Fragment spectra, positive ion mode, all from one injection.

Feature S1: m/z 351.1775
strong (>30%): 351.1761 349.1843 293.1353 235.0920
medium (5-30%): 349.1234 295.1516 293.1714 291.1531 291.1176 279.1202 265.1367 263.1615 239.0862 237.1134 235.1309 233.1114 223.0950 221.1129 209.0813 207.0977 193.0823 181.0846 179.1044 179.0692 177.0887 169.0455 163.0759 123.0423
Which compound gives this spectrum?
Likely formula C17H28O6 ([M+Na]+, ion C17H28NaO6+). This scan alone may not settle the call. Retention 12.2 min.
Peak assignments: 351.1761: C17H28NaO6+ precursor; 293.1714: C15H26NaO4+ (C2H2O2 lost); 291.1176: C14H20NaO5+ (C3H8O lost); 237.1134: C13H17O4+; 235.0920: C11H16NaO4+; 221.1129: C11H18NaO3+; 207.0977: C10H16NaO3+; 193.0823: C9H14NaO3+; 179.1044: C9H16NaO2+; 177.0887: C9H14NaO2+; 169.0455: C6H10NaO4+; 163.0759: C10H11O2+

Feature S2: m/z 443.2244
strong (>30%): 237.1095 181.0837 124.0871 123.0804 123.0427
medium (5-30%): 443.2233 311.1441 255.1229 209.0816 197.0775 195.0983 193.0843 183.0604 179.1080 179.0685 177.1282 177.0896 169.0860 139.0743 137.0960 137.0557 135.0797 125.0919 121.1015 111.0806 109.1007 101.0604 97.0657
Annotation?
Ion formula probably C20H36NaO9+. This scan alone may not settle the call. Retention 11.8 min.
Peak assignments: 443.2233: C20H36NaO9+ precursor; 311.1441: C14H24NaO6+; 237.1095: C11H18NaO4+; 197.0775: C8H14NaO4+; 195.0983: C9H16NaO3+; 179.1080: C11H15O2+; 177.1282: C12H17O+; 169.0860: C9H13O3+; 137.0960: C9H13O+; 121.1015: C9H13+; 111.0806: C7H11O+; 109.1007: C8H13+; 101.0604: C5H9O2+; 97.0657: C6H9O+

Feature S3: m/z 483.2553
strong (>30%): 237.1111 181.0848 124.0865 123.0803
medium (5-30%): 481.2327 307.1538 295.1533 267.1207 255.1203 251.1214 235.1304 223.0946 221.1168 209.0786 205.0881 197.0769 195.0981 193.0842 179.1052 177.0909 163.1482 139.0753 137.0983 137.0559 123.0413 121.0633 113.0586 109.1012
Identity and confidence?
Tentative formulas, best first: C23H40NaO9+ 0.15. Retention 11.4 min.

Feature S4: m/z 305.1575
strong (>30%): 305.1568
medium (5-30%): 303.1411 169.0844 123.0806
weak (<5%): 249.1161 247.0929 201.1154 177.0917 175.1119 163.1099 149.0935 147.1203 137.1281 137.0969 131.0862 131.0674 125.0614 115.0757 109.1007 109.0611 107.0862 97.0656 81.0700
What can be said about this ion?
Tentative formulas, best first: C12H26NaO7+ 0.11. By mass alone: 131.0862 C10H11+, 125.0614 C7H9O2+, 107.0862 C8H11+. Retention 11.7 min.

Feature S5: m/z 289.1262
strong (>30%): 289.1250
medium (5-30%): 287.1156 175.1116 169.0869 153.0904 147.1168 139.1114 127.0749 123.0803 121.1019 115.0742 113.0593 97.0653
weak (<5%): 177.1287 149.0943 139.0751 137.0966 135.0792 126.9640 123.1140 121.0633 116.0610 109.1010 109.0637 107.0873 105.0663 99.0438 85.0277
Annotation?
Tentative formulas, best first: C13H21O7+ 0.34. Losses from the precursor: C6H10O5 to 127.0749, C6H12O6 to 109.0637. By mass alone: 121.1019 C9H13+. Retention 11.3 min.

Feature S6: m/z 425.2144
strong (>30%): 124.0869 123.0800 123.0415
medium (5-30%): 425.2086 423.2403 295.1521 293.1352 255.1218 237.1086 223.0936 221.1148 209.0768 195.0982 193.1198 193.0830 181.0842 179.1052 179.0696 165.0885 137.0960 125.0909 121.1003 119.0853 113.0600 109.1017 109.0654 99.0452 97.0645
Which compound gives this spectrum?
Ion formula probably C20H34NaO8+. This spectrum alone may not be enough to confirm it. Retention 11.1 min.
Peak assignments: 293.1352: C14H22NaO5+; 237.1086: C11H18NaO4+; 223.0936: C10H16NaO4+; 221.1148: C11H18NaO3+; 195.0982: C9H16NaO3+; 193.1198: C10H18NaO2+; 193.0830: C9H14NaO3+; 165.0885: C8H14NaO2+; 137.0960: C9H13O+; 119.0853: C9H11+; 113.0600: C6H9O2+; 109.1017: C8H13+; 109.0654: C7H9O+; 99.0452: C5H7O2+; 97.0645: C6H9O+

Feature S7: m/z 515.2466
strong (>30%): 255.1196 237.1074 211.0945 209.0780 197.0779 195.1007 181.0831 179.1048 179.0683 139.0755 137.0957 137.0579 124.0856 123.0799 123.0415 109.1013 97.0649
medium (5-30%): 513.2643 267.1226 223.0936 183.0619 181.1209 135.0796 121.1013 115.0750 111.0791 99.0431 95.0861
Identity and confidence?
Ion formula probably C21H35N6O9+. This spectrum alone may not be enough to confirm it. Retention 11.0 min.
Peak assignments: 179.0683: C6H7N6O+; 139.0755: C8H11O2+; 137.0957: C9H13O+; 135.0796: C9H11O+; 124.0856: C6H10N3+; 121.1013: C9H13+; 115.0750: C6H11O2+; 109.1013: C8H13+; 97.0649: C6H9O+; 95.0861: C7H11+

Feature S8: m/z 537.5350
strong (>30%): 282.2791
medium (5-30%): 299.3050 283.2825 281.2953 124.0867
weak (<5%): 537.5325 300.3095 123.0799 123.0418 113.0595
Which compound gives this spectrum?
Tentatively N-[2-(hexadecanoylamino)ethyl]hexadecanamide, CCCCCCCCCCCCCCCC(=O)NCCNC(=O)CCCCCCCCCCCCCCC or a related isomer (C34H68N2O2, [M+H]+). Class: Fatty Acyls. Retention 11.7 min.
Possible structures for C34H68N2O2 [M+H]+ (probability): N-[2-(hexadecanoylamino)ethyl]hexadecanamide, CCCCCCCCCCCCCCCC(=O)NCCNC(=O)CCCCCCCCCCCCCCC 65%; something else 35%
Peak assignments: 537.5325: C34H69N2O2+ precursor; 299.3050: C18H39N2O+; 282.2791: C18H36NO+; 281.2953: C18H37N2+

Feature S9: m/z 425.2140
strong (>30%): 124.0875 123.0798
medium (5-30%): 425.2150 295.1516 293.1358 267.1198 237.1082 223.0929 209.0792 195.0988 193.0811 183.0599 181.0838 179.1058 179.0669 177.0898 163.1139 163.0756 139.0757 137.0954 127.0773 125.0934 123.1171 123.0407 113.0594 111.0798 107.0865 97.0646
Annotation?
Ion formula probably C20H34NaO8+. This spectrum alone may not be enough to confirm it. Retention 11.6 min.
Peak assignments: 293.1358: C14H22NaO5+; 267.1198: C12H20NaO5+; 237.1082: C11H18NaO4+; 223.0929: C10H16NaO4+; 195.0988: C9H16NaO3+; 179.0669: C8H12NaO3+; 163.0756: C10H11O2+; 139.0757: C8H11O2+; 123.1171: C9H15+; 113.0594: C6H9O2+; 111.0798: C7H11O+; 107.0865: C8H11+; 97.0646: C6H9O+

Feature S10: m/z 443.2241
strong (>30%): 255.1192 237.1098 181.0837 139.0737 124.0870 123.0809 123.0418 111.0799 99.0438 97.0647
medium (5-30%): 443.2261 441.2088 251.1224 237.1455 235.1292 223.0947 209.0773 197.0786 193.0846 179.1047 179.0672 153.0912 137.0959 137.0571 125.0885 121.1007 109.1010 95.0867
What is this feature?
Tentative formulas, best first: C20H36NaO9+ 0.13. By mass alone: 95.0867 C7H11+. Retention 11.2 min.

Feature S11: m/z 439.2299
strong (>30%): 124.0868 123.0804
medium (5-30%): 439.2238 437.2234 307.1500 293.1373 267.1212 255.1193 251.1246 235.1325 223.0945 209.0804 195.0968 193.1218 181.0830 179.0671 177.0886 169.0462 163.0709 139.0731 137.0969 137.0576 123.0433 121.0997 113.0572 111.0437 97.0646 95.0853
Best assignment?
Tentative formulas, best first: C21H36NaO8+ 0.12. Retention 11.0 min.

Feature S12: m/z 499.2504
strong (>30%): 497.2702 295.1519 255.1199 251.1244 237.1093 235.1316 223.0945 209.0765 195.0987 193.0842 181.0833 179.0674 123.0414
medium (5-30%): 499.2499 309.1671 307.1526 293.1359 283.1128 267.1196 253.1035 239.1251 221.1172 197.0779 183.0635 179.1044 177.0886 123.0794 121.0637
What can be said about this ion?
Tentative formulas, best first: C23H40NaO10+ 0.11. Retention 12.1 min.

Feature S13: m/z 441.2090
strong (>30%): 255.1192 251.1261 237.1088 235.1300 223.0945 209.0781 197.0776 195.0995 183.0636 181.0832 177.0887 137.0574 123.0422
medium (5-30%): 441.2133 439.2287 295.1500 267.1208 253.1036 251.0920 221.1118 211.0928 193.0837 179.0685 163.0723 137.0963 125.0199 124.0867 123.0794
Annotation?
Tentative formulas, best first: C20H34NaO9+ 0.13. Losses from the precursor: C6H10O4 to 295.1500. Retention 12.1 min.

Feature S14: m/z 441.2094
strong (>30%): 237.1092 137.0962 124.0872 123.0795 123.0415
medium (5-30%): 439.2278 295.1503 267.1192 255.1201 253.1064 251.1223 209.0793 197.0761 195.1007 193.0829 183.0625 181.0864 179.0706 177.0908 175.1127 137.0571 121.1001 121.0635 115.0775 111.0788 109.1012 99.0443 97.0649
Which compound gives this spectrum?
Losses from the precursor: C6H10O4 to 295.1503. Retention 11.2 min.

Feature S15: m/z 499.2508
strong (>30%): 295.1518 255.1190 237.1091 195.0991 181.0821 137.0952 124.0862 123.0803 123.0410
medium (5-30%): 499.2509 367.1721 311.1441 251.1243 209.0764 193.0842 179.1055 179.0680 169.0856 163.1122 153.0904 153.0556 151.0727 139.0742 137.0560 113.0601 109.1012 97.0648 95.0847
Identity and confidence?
Ion formula probably C23H40NaO10+. Retention 11.1 min.
Peak assignments: 499.2509: C23H40NaO10+ precursor; 367.1721: C17H28NaO7+; 311.1441: C14H24NaO6+; 251.1243: C12H20NaO4+; 237.1091: C11H18NaO4+; 195.0991: C9H16NaO3+; 179.0680: C8H12NaO3+; 169.0856: C9H13O3+; 163.1122: C11H15O+; 153.0904: C9H13O2+; 153.0556: C8H9O3+; 151.0727: C7H12NaO2+; 113.0601: C6H9O2+; 109.1012: C8H13+; 97.0648: C6H9O+

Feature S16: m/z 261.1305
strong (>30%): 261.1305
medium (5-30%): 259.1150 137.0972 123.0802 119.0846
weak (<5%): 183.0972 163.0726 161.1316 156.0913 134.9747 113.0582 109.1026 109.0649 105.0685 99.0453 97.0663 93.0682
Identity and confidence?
Tentative formulas, best first: C12H21O6+ 0.15. By mass alone: 109.1026 C8H13+, 97.0663 C6H9O+. Retention 11.4 min.

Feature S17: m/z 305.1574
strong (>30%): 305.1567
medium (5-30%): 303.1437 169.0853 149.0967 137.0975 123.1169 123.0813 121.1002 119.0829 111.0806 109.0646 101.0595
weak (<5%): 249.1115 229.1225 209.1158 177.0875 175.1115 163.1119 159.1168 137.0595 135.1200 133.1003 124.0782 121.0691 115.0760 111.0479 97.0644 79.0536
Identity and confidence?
Tentative formulas, best first: C14H25O7+ 0.11; C12H26NaO7+ 0.11. By mass alone: 137.0975 C9H13O+. Retention 11.0 min.

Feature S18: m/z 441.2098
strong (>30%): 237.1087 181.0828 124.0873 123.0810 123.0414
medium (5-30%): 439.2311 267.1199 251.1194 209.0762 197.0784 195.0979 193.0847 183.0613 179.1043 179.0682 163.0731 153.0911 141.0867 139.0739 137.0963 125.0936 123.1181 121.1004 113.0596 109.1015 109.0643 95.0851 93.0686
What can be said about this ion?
By mass alone: 123.1181 C9H15+, 109.1015 C8H13+. Retention 11.6 min.

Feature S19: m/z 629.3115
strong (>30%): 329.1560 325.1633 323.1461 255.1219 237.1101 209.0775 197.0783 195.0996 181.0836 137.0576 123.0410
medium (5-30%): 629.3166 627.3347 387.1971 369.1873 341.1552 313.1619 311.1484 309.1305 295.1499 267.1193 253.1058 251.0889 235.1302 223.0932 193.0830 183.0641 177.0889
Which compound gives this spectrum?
Tentative formulas, best first: C29H50NaO13+ 0.09. Retention 12.1 min.

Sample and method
Organism or sample type: Homo sapiens
Acquired on: maXis
Sample: material: feces (swab extract); extract: 90% ethanol, resuspended in 50% methanol; method: C18 RP-UHPLC, positive ESI, Bruker maXis Impact HD
Study: feeding study
